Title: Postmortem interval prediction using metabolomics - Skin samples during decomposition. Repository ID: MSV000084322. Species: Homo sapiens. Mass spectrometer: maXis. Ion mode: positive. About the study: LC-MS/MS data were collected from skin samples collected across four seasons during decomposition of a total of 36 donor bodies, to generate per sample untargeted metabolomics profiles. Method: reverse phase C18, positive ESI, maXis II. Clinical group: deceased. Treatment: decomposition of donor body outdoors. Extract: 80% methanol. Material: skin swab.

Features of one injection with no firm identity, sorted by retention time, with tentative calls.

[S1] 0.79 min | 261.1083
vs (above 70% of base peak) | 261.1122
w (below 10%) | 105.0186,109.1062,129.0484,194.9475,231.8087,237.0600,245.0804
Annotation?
Tentative composition C15H17O4+. A better scan would help confirm this.

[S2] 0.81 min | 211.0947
vs (above 70% of base peak) | 149.0610 [C9H9O2+ from *CCOC(=O)c1ccccc1]
s (30-70%) | 105.0337 [C7H5O+ benzoyl]
m (10-30%) | 150.0640
w (below 10%) | 106.0222,106.0391,143.9940,149.0040,167.0773,176.1428,193.0326,193.0845 [C11H13O3+ loss of H2O],194.0841,195.1218,197.0152
What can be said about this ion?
[M+H]+ of C11H14O4, probably 2-(2-Hydroxyethoxy)ethyl benzoate, O=C(OCCOCCO)c1ccccc1. A better scan would help confirm this. Estimated probability 0.76.
Candidates for C11H14O4 [M+H]+, with the chance of each: 2-(2-Hydroxyethoxy)ethyl benzoate, O=C(OCCOCCO)c1ccccc1 0.76 | other 0.24

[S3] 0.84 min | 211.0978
vs (above 70% of base peak) | 149.0603 [C9H9O2+ from *CCOC(=O)c1ccccc1]
m (10-30%) | 105.0161,105.0340 [C7H5O+ benzoyl],150.0657,211.0957 [C11H15O4+ (precursor)]
w (below 10%) | 106.0293,123.0288,152.1193,153.0454,169.0169,175.1088,175.1553,181.9210,187.0319
Best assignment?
[M+H]+ of C11H14O4, probably 2-(2-Hydroxyethoxy)ethyl benzoate, O=C(OCCOCCO)c1ccccc1. A better scan would help confirm this. Estimated probability 0.75.
Candidates for C11H14O4 [M+H]+, with the chance of each: 2-(2-Hydroxyethoxy)ethyl benzoate, O=C(OCCOCCO)c1ccccc1 0.75 | other 0.25

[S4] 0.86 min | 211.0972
vs (above 70% of base peak) | 149.0608 [C9H9O2+ from *CCOC(=O)c1ccccc1]
s (30-70%) | 105.0342 [C7H5O+ benzoyl]
w (below 10%) | 76.0411,95.0891,104.9906,148.9944,149.0228 [C8H5O3+ loss of C3H10O],150.0265,150.0633,153.0712,175.1011,178.9971,195.1118
Identity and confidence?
[M+H]+ of C11H14O4, probably 2-(2-Hydroxyethoxy)ethyl benzoate, O=C(OCCOCCO)c1ccccc1. A better scan would help confirm this. Estimated probability 0.77.
Candidates for C11H14O4 [M+H]+, with the chance of each: 2-(2-Hydroxyethoxy)ethyl benzoate, O=C(OCCOCCO)c1ccccc1 0.77 | other 0.23

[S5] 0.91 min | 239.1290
vs (above 70% of base peak) | 163.0753 [C10H11O2+ loss of C3H8O2]
m (10-30%) | 105.0344 [C7H5O+],195.0459
w (below 10%) | 106.0219,127.0442,163.0335,164.0753,189.1035,195.0663 [C10H11O4+ loss of C3H8],203.1829,221.2209
Annotation?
C13H19O4+; most likely C13H18O4 as [M+H]+. No structure assigned. Likely class: Benzene and substituted derivatives. A better scan would help confirm this. Estimated probability 0.93.
Candidates for C13H18O4 [M+H]+, with the chance of each: 1-(2-hydroxypropoxy)propan-2-yl benzoate, CC(O)COCC(C)OC(=O)c1ccccc1 0.17 | 1-(1-hydroxypropan-2-yloxy)propan-2-yl benzoate, CC(CO)OCC(C)OC(=O)c1ccccc1 0.08 | 2-(2-hydroxypropoxy)propyl benzoate, CC(O)COC(C)COC(=O)c1ccccc1 0.08 | 3-(3-hydroxypropoxy)propyl benzoate, O=C(OCCCOCCCO)c1ccccc1 0.05 | 2-(1-hydroxypropan-2-yloxy)propyl benzoate, CC(CO)OC(C)COC(=O)c1ccccc1 0.04 | other 0.58

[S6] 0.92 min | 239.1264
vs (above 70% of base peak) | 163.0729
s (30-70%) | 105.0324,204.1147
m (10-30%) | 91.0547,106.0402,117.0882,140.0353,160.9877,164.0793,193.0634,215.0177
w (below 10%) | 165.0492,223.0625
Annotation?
Ion formula C13H19O4+; adduct and structure open. A better scan would help confirm this. Some main peaks are unassigned, so the spectrum may be mixed.

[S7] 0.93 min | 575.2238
vs (above 70% of base peak) | 337.1037,365.1315
s (30-70%) | 261.1133 [C15H17O4+]
m (10-30%) | 261.0787 [C14H13O5+],338.1057,366.1417
w (below 10%) | 233.0822 [C13H13O4+],261.0115,262.0905,337.0341,359.2546,366.0892,418.2933,439.0656
Which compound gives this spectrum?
C31H36NaO9+; most likely C31H36O9 as [M+Na]+. No structure assigned. A better scan would help confirm this. Estimated probability 0.74.

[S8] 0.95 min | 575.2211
vs (above 70% of base peak) | 337.1024 [C18H18NaO5+],365.1351
s (30-70%) | 261.1088 [C13H18NaO4+]
m (10-30%) | 338.1000,366.1422
w (below 10%) | 233.0399,233.0665 [C9H13O7+],262.1100,263.1406,295.0339,357.1779,365.0043,365.0497,476.1751
What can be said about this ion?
C31H36NaO9+; most likely C31H36O9 as [M+Na]+. No structure assigned. Estimated probability 0.75.

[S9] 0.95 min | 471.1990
vs (above 70% of base peak) | 337.1032 [C18H18NaO5+]
m (10-30%) | 233.0829 [C13H13O4+],261.1099,337.0462,338.1048
w (below 10%) | 157.0471 [C5H10NaO4+],157.0843,178.0762,197.0836,234.0831,262.0999,283.1154,337.0097,338.0628
What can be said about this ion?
C24H32NaO8+; most likely C24H32O8 as [M+Na]+. No structure assigned. A better scan would help confirm this. Estimated probability 0.76.

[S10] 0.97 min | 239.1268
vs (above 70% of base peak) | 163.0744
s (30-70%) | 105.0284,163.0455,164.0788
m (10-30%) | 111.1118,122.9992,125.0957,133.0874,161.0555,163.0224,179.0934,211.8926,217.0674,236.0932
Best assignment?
Ion formula C13H19O4+; adduct and structure open. A better scan would help confirm this. Some main peaks are unassigned, so the spectrum may be mixed.

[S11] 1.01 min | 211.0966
vs (above 70% of base peak) | 149.0598 [C9H9O2+ from *CCOC(=O)c1ccccc1]
s (30-70%) | 105.0320 [C7H5O+ benzoyl]
w (below 10%) | 125.9887,148.9293,149.0280,150.0615,150.0750,151.0083,153.0585,180.0739,189.0374,191.0027
Annotation?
[M+H]+ of C11H14O4, probably 2-(2-Hydroxyethoxy)ethyl benzoate, O=C(OCCOCCO)c1ccccc1. A better scan would help confirm this. Estimated probability 0.77.
Candidates for C11H14O4 [M+H]+, with the chance of each: 2-(2-Hydroxyethoxy)ethyl benzoate, O=C(OCCOCCO)c1ccccc1 0.77 | other 0.23

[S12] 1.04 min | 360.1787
vs (above 70% of base peak) | 163.0741 [C10H11O2+]
m (10-30%) | 163.0316,164.0791
w (below 10%) | 105.0265,157.0883,181.0852,191.0542,265.0258,318.2014,343.0925,343.1371,344.0239
Identity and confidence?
Tentatively Di(propylene glycol) dibenzoate, CC(COCC(C)OC(=O)c1ccccc1)OC(=O)c1ccccc1 or a related isomer (C20H22O5, [M+NH4]+). A better scan would help confirm this. Estimated probability 0.60.
Candidates for C20H22O5 [M+NH4]+, with the chance of each: Di(propylene glycol) dibenzoate, CC(COCC(C)OC(=O)c1ccccc1)OC(=O)c1ccccc1 0.26 | 2-(2-benzoyloxypropoxy)propyl benzoate, CC(COC(=O)c1ccccc1)OCC(C)OC(=O)c1ccccc1 0.09 | 2-(1-benzoyloxypropan-2-yloxy)propyl benzoate, CC(COC(=O)c1ccccc1)OC(C)COC(=O)c1ccccc1 0.08 | 3-(3-benzoyloxypropoxy)propyl benzoate, O=C(OCCCOCCCOC(=O)c1ccccc1)c1ccccc1 0.06 | other 0.51

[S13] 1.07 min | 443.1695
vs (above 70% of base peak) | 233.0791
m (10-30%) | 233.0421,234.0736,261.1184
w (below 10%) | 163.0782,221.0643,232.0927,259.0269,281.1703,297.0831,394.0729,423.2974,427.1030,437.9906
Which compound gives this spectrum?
Ion formula C22H28NaO8+; adduct and structure open. A better scan would help confirm this. Estimated probability 0.92.

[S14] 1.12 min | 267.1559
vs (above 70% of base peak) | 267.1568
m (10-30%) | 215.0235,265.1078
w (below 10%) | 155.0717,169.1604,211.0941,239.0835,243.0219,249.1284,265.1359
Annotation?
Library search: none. No formula scored well. Mass differences fit C4H8 to 211.0941. Fragments with one fitting formula: 169.1604 C11H21O+.

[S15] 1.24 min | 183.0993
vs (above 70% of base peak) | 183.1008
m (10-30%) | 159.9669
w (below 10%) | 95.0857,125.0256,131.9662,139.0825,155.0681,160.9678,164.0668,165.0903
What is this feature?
Tentative composition C10H15O3+. A better scan would help confirm this.

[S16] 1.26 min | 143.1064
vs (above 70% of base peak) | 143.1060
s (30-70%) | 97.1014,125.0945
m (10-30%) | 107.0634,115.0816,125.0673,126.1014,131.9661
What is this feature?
C8H15O2+; most likely C8H14O2 as [M+H]+. No structure assigned.

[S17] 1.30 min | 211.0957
vs (above 70% of base peak) | 149.0595 [C9H9O2+ from *CCOC(=O)c1ccccc1]
m (10-30%) | 105.0318 [C7H5O+ benzoyl],150.0531,211.0978 [C11H15O4+ (precursor)]
w (below 10%) | 105.0175 [C3H5O4+],123.1172 [C9H15+ loss of C2O4],178.0426,178.9543,187.0639,193.1274,194.9856,197.0185,197.1676,199.0464
What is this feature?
[M+H]+ of C11H14O4, probably 2-(2-Hydroxyethoxy)ethyl benzoate, O=C(OCCOCCO)c1ccccc1. A better scan would help confirm this. Estimated probability 0.77.
Candidates for C11H14O4 [M+H]+, with the chance of each: 2-(2-Hydroxyethoxy)ethyl benzoate, O=C(OCCOCCO)c1ccccc1 0.77 | other 0.23

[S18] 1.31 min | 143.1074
vs (above 70% of base peak) | 143.1081 [C8H15O2+ (precursor)]
s (30-70%) | 97.1028 [C7H13+ loss of CH2O2]
m (10-30%) | 105.0374,125.0796,125.0957 [C8H13O+ loss of H2O],126.1027,131.9753
w (below 10%) | 83.0880,125.9565
What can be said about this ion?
Tentative composition C8H15O2+. Estimated probability 0.79.
Candidates for C8H14O2 [M+H]+, with the chance of each: 4,5,6-trimethyloxan-2-one, CC1CC(=O)OC(C)C1C 0.10 | Cyclohexylacetic acid, O=C(O)CC1CCCCC1 0.06 | CCCC1CCCC(=O)O1 0.03 | other 0.81

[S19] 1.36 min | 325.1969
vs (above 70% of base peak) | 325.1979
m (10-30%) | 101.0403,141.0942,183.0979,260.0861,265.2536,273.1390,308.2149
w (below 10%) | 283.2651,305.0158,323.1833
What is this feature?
Tentatively Gemcabene, CC(C)(CCCCOCCCCC(C)(C)C(=O)O)C(=O)O (C16H30O5, [M+Na]+).

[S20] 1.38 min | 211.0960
vs (above 70% of base peak) | 149.0614 [C9H9O2+ from *CCOC(=O)c1ccccc1]
m (10-30%) | 105.0352 [C7H5O+ benzoyl],211.0949 [C11H15O4+ (precursor)]
w (below 10%) | 95.0789,106.0326,150.0597,195.1237
Identity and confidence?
[M+H]+ of C11H14O4, probably 2-(2-Hydroxyethoxy)ethyl benzoate, O=C(OCCOCCO)c1ccccc1. Estimated probability 0.75.
Candidates for C11H14O4 [M+H]+, with the chance of each: 2-(2-Hydroxyethoxy)ethyl benzoate, O=C(OCCOCCO)c1ccccc1 0.75 | other 0.25

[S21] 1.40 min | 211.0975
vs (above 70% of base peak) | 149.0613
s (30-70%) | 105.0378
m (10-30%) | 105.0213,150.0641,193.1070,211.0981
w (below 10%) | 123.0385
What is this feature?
Ion formula C11H15O4+; adduct and structure open. A better scan would help confirm this. Some main peaks are unassigned, so the spectrum may be mixed.

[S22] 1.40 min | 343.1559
vs (above 70% of base peak) | 163.0747 [C10H11O2+],183.0975
s (30-70%) | 105.0322 [C7H5O+]
m (10-30%) | 184.0967
w (below 10%) | 105.9523,107.0903,157.8571,163.0252,163.2118,164.0744,181.0804,182.9859,184.0726,283.0273
Identity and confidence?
Tentatively Di(propylene glycol) dibenzoate, CC(COCC(C)OC(=O)c1ccccc1)OC(=O)c1ccccc1 or a related isomer (C20H22O5, [M+H]+). Estimated probability 0.61.
Candidates for C20H22O5 [M+H]+, with the chance of each: Di(propylene glycol) dibenzoate, CC(COCC(C)OC(=O)c1ccccc1)OC(=O)c1ccccc1 0.31 | 2-(2-benzoyloxypropoxy)propyl benzoate, CC(COC(=O)c1ccccc1)OCC(C)OC(=O)c1ccccc1 0.20 | 3-(3-benzoyloxypropoxy)propyl benzoate, O=C(OCCCOCCCOC(=O)c1ccccc1)c1ccccc1 0.10 | 3-(2-benzoyloxypropoxy)propyl benzoate, CC(COCCCOC(=O)c1ccccc1)OC(=O)c1ccccc1 0.04 | other 0.35

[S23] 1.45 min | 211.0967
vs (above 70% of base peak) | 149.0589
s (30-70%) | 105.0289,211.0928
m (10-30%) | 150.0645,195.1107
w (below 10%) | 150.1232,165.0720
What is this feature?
Ion formula C11H15O4+; adduct and structure open. A better scan would help confirm this.

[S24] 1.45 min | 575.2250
vs (above 70% of base peak) | 337.1062,365.1415 [C22H21O5+]
s (30-70%) | 261.1117
m (10-30%) | 338.1216,365.0623,366.1436
w (below 10%) | 183.1036 [C10H15O3+],261.0673,262.1178,338.0829,367.1227,367.1381,435.1063,573.1765
Which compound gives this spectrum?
C31H36NaO9+; most likely C31H36O9 as [M+Na]+. No structure assigned. Estimated probability 0.77.

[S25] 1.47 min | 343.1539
vs (above 70% of base peak) | 163.0771 [C10H11O2+ from *CC(C)OC(=O)c1ccccc1]
s (30-70%) | 183.0965
m (10-30%) | 105.0359
w (below 10%) | 143.1024,160.9727,163.0084,164.0802,181.0814,182.0520,184.0680,184.0978,217.0789,233.0547,315.0187
What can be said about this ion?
[M+H]+ of C20H22O5, probably Di(propylene glycol) dibenzoate, CC(COCC(C)OC(=O)c1ccccc1)OC(=O)c1ccccc1. A better scan would help confirm this. Estimated probability 0.76.
Candidates for C20H22O5 [M+H]+, with the chance of each: Di(propylene glycol) dibenzoate, CC(COCC(C)OC(=O)c1ccccc1)OC(=O)c1ccccc1 0.76 | other 0.24

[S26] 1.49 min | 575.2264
vs (above 70% of base peak) | 337.1052,365.1348
s (30-70%) | 261.1108
m (10-30%) | 233.0740,338.0977,366.1402
w (below 10%) | 145.1025 [C11H13+],262.1184,317.0756 [C18H14NaO4+],319.2022 [C21H28NaO+],337.0465,342.9271,365.2923,540.3696
Best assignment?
C31H36NaO9+; most likely C31H36O9 as [M+Na]+. No structure assigned. A better scan would help confirm this. Estimated probability 0.74.

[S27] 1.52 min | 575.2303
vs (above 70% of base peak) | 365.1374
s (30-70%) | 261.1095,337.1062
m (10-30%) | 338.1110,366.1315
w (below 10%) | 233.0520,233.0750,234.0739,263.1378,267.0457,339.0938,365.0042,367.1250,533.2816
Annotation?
Tentative composition C31H36NaO9+. A better scan would help confirm this. Estimated probability 0.73.

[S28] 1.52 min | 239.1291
vs (above 70% of base peak) | 163.0772 [C10H11O2+ loss of C3H8O2]
m (10-30%) | 125.0924,182.0995,193.0688
w (below 10%) | 200.9487,221.0858
Best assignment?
C13H19O4+; most likely C13H18O4 as [M+H]+. No structure assigned. A better scan would help confirm this. Estimated probability 0.93.
Candidates for C13H18O4 [M+H]+, with the chance of each: 1-(2-hydroxypropoxy)propan-2-yl benzoate, CC(O)COCC(C)OC(=O)c1ccccc1 0.30 | 3-(3-hydroxypropoxy)propyl benzoate, O=C(OCCCOCCCO)c1ccccc1 0.11 | 2-(2-hydroxypropoxy)propyl benzoate, CC(O)COC(C)COC(=O)c1ccccc1 0.05 | 1-(1-hydroxypropan-2-yloxy)propan-2-yl benzoate, CC(CO)OCC(C)OC(=O)c1ccccc1 0.05 | 2-(1-hydroxypropan-2-yloxy)propyl benzoate, CC(CO)OC(C)COC(=O)c1ccccc1 0.03 | other 0.46

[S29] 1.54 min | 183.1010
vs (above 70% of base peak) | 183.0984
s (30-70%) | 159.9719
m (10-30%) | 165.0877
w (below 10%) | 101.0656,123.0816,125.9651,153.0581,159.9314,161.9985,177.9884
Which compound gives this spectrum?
Reads as inorganic or metal-containing ion. A better scan would help confirm this. Estimated probability 0.75.
